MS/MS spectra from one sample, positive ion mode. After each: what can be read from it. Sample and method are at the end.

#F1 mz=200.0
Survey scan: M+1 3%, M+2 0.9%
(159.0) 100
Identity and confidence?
Reads as inorganic or metal-containing ion. A better scan would help confirm this. Observed at 112 s. Energy setting: 35.

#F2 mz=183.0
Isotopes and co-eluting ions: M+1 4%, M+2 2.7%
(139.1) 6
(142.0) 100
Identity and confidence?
Reads as inorganic or metal-containing ion. A better scan would help confirm this. Observed at 112 s. Energy setting: 35.

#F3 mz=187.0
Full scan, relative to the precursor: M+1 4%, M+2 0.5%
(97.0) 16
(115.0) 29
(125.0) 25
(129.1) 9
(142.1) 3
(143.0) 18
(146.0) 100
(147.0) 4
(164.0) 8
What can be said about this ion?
Reads as inorganic or metal-containing ion. A better scan would help confirm this. Observed at 113 s. Energy setting: 35.

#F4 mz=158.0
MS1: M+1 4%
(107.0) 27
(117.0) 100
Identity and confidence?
Reads as inorganic or metal-containing ion. A better scan would help confirm this. Observed at 113 s. Energy setting: 35.

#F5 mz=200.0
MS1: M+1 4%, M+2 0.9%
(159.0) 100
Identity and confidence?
Reads as inorganic or metal-containing ion. A better scan would help confirm this. Observed at 114 s. Energy setting: 35.

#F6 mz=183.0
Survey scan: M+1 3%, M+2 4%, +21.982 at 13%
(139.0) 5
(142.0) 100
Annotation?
Reads as inorganic or metal-containing ion. Observed at 114 s. Energy setting: 35.

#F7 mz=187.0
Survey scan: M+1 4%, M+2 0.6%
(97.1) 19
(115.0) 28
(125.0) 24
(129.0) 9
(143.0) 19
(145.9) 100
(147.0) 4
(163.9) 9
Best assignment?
Reads as inorganic or metal-containing ion. Observed at 115 s. Energy setting: 35.

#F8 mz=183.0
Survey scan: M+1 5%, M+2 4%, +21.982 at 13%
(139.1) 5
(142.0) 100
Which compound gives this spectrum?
Reads as inorganic or metal-containing ion. A better scan would help confirm this. Observed at 117 s. Energy setting: 35.

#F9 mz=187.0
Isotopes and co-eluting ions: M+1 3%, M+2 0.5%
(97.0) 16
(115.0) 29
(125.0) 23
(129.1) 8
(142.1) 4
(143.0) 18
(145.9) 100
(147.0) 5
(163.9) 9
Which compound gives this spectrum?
Reads as inorganic or metal-containing ion. A better scan would help confirm this. Observed at 118 s. Energy setting: 35.

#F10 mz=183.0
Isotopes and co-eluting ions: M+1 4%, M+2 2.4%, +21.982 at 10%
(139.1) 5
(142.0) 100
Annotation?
Reads as inorganic or metal-containing ion. A better scan would help confirm this. Observed at 119 s. Energy setting: 35.

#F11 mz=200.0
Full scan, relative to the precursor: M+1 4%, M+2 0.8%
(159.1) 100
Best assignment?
Reads as inorganic or metal-containing ion. A better scan would help confirm this. Observed at 119 s. Energy setting: 35.

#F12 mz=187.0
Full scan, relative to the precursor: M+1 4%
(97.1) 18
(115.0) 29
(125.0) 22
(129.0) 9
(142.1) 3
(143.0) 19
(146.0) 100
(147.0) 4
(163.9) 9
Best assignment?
Reads as inorganic or metal-containing ion. A better scan would help confirm this. Observed at 120 s. Energy setting: 35.

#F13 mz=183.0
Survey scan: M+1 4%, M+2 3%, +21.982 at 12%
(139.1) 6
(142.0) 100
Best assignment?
Reads as inorganic or metal-containing ion. A better scan would help confirm this. Observed at 121 s. Energy setting: 35.

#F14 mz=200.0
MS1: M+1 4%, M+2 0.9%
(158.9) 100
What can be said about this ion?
Reads as inorganic or metal-containing ion. A better scan would help confirm this. Observed at 122 s. Energy setting: 35.

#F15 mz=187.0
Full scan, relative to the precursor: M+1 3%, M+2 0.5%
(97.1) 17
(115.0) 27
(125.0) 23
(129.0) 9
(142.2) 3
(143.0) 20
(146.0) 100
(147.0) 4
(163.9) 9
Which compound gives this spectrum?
Reads as inorganic or metal-containing ion. A better scan would help confirm this. Observed at 123 s. Energy setting: 35.

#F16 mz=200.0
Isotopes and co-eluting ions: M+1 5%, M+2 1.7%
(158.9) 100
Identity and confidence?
Reads as inorganic or metal-containing ion. A better scan would help confirm this. Observed at 124 s. Energy setting: 35.

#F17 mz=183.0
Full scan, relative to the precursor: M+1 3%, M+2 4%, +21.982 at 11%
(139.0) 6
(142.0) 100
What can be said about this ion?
Reads as inorganic or metal-containing ion. Observed at 124 s. Energy setting: 35.

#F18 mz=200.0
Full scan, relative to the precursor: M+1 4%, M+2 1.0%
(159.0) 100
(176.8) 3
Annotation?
Reads as inorganic or metal-containing ion. Observed at 127 s. Energy setting: 35.

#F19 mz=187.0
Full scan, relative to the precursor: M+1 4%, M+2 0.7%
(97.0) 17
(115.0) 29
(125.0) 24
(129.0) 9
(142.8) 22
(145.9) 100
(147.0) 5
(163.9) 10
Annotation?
Reads as inorganic or metal-containing ion. A better scan would help confirm this. Observed at 128 s. Energy setting: 35.

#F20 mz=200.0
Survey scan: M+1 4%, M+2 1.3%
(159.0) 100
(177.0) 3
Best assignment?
Reads as inorganic or metal-containing ion. A better scan would help confirm this. Observed at 129 s. Energy setting: 35.

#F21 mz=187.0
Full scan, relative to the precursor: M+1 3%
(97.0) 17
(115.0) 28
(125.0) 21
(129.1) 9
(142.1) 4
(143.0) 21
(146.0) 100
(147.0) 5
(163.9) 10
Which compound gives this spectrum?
Reads as inorganic or metal-containing ion. A better scan would help confirm this. Observed at 130 s. Energy setting: 35.

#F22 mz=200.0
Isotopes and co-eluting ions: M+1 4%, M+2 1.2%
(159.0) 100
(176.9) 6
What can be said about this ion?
Reads as inorganic or metal-containing ion. A better scan would help confirm this. Observed at 132 s. Energy setting: 35.

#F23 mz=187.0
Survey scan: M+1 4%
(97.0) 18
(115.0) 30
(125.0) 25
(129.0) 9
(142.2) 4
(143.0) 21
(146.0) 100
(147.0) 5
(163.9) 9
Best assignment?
Reads as inorganic or metal-containing ion. A better scan would help confirm this. Observed at 133 s. Energy setting: 35.

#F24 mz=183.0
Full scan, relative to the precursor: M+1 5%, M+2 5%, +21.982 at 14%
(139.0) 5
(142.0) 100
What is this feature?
Reads as inorganic or metal-containing ion. Observed at 134 s. Energy setting: 35.

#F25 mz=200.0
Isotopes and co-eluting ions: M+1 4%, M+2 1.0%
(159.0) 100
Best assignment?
Reads as inorganic or metal-containing ion. A better scan would help confirm this. Observed at 134 s. Energy setting: 35.

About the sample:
Listed for the study as a whole: Physcomitrium patens, blank sample
MS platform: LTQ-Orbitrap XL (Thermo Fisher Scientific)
Sample metadata: organism: Physcomitrium patens; strain: Gransden; tissue: gametophore; treatment: 18O treatment
Data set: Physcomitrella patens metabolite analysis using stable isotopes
